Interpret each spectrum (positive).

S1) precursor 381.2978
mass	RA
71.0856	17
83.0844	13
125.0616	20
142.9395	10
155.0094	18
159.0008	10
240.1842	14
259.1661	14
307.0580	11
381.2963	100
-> Composition C21H42NaO4+; not identified further. This ion alone may not settle the call. It comes off at 460 s.

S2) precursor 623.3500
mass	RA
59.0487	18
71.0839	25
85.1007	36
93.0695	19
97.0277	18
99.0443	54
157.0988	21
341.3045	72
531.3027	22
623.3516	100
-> Small ions: 99.0443 C5H7O2+, 93.0695 C7H9+, 85.1007 C6H13+, 59.0487 C3H7O+. It comes off at 399 s.

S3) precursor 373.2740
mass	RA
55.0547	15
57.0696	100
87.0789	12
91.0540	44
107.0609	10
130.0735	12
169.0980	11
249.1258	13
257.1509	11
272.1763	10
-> Tentative composition C24H37O3+. It comes off at 431 s.
Assigned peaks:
- 55.0547 = C4H7+
- 57.0696 = C4H9+
- 91.0540 = C7H7+

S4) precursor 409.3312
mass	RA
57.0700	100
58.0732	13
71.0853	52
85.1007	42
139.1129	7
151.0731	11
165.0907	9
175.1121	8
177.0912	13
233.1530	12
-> Tentative composition C25H45O4+. This scan alone may not settle the call. It comes off at 476 s.
Assigned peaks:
- 57.0700 = C4H9+
- 71.0853 = C5H11+
- 85.1007 = C6H13+
- 165.0907 = C10H13O2+
- 175.1121 = C12H15O+
- 177.0912 = C11H13O2+

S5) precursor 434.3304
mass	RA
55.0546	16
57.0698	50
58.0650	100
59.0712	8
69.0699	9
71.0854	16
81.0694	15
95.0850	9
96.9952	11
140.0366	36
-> Small ions: 95.0850 C7H11+, 81.0694 C6H9+, 71.0854 C5H11+, 69.0699 C5H9+, 58.0650 C3H8N+, 57.0698 C4H9+, 55.0546 C4H7+. It comes off at 438 s.

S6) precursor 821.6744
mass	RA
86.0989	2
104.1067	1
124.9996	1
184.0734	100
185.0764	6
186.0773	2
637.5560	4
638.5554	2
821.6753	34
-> Likely formula C45H93N2O8P ([M+H]+, ion C45H94N2O8P+). Class: Glycerophospholipids. It comes off at 438 s.
Assigned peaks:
- 184.0734 = C5H15NO4P+
- 637.5560 = C36H78O6P+
- 821.6753 = precursor

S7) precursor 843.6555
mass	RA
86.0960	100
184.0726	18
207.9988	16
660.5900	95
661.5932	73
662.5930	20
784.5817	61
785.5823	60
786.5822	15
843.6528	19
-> Likely formula C45H93N2O8P ([M+Na]+, ion C45H93N2NaO8P+). It comes off at 446 s.
Assigned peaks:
- 86.0960 = C5H12N+
- 207.9988 = C3H8NNaO6P+
- 784.5817 = C42H84NNaO8P+
- 843.6528 = precursor

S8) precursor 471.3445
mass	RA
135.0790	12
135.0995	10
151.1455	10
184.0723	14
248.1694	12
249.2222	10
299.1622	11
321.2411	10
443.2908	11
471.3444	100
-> Unassigned. It comes off at 437 s.

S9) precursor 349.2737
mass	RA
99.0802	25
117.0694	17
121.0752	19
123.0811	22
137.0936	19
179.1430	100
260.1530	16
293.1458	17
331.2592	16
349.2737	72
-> Composition C22H37O3+; not identified further. It comes off at 404 s.

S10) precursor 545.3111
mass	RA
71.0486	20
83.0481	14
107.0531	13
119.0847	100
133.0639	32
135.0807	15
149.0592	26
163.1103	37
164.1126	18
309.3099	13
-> Tentative composition C31H45O8+. It comes off at 409 s.
Assigned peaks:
- 71.0486 = C4H7O+
- 83.0481 = C5H7O+
- 119.0847 = C9H11+
- 133.0639 = C9H9O+
- 135.0807 = C9H11O+
- 149.0592 = C9H9O2+

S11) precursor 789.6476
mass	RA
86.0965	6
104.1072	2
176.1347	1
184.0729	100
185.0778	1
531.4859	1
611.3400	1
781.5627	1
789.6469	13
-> Tentative composition C44H90N2O7P+. It comes off at 473 s.
Assigned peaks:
- 86.0965 = C5H12N+
- 184.0729 = C5H15NO4P+
- 789.6469 = precursor

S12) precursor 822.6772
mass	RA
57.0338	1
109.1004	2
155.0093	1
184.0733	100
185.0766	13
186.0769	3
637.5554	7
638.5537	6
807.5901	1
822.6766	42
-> Likely formula C45H93N2O8P ([M+H]+, ion C45H94N2O8P+). The selected precursor is its M+1 isotope peak. It comes off at 439 s.

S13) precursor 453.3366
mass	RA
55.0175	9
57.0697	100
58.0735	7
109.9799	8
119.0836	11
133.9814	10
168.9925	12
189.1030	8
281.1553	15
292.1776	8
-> Tentative composition C30H45O3+. It comes off at 470 s.
Assigned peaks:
- 55.0175 = C3H3O+
- 57.0697 = C4H9+

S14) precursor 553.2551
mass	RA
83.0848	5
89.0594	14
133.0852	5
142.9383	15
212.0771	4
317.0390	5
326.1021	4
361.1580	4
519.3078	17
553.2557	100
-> Small ions: 89.0594 C4H9O2+, 83.0848 C6H11+. Possible markers: 89.0594 (polyethylene glycol unit). It comes off at 413 s.

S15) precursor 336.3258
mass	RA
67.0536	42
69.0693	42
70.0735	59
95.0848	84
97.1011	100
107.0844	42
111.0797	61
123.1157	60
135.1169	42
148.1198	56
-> Composition C22H42NO+; not identified further. It comes off at 477 s.

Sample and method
Source: Tunicata
Acquired on: 6545 Q-TOF LC/MS
Preparation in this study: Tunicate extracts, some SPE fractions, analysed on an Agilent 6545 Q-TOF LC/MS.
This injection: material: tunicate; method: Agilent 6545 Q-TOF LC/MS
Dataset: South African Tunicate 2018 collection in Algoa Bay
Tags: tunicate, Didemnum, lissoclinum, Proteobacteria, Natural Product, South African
